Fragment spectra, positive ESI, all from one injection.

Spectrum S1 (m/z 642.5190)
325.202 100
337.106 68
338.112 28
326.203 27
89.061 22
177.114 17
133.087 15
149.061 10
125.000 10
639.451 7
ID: Low-mass fragments fit 89.061 C4H9O2+. Possible markers: 89.061 (polyethylene glycol unit). No confident formula. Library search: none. Eluted at 8.4 min.

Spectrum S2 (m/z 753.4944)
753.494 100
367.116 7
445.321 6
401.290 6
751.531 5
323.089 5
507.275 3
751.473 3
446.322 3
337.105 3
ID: Candidate ion formulas, none certain: C45H69O9+, score 0.13. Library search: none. Eluted at 8.7 min.

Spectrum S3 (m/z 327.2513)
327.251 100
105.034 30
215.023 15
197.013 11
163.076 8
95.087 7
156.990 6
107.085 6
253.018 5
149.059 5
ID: Low-mass fragments fit 95.087 C7H11+. No confident formula. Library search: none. Eluted at 6.7 min.

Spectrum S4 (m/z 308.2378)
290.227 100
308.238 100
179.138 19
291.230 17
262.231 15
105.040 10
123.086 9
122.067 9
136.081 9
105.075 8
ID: Precursor loses H2O to 290.227, CH2O2 to 262.231. No confident formula. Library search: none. Eluted at 4.2 min.

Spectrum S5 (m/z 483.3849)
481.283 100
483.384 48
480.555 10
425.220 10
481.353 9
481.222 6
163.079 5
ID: Ion formula probably C30H52NaO3+. This scan alone may not settle the call. Eluted at 8.2 min.

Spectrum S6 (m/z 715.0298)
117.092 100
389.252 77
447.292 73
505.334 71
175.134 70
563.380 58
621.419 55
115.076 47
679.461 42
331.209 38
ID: No confident formula. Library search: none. Eluted at 9.3 min.

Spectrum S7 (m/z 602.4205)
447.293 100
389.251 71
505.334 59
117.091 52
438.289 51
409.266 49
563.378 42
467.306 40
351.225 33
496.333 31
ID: Candidate ion formulas, none certain: C39H56NO4+, score 0.29. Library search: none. Eluted at 10.5 min.

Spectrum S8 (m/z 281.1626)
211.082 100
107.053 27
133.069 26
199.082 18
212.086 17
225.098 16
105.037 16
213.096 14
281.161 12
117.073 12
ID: Ion formula probably C18H21N2O+. This scan alone may not settle the call. Some main peaks are unassigned, so the spectrum may be mixed. Eluted at 5.1 min.

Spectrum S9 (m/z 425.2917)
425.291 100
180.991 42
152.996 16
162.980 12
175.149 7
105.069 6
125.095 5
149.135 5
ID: Ion formula probably C22H42NaO6+. Another ion of the same compound would help confirm this. Eluted at 8.2 min.

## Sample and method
Organism or sample type: Homo sapiens
Instrument: maXis
Preparation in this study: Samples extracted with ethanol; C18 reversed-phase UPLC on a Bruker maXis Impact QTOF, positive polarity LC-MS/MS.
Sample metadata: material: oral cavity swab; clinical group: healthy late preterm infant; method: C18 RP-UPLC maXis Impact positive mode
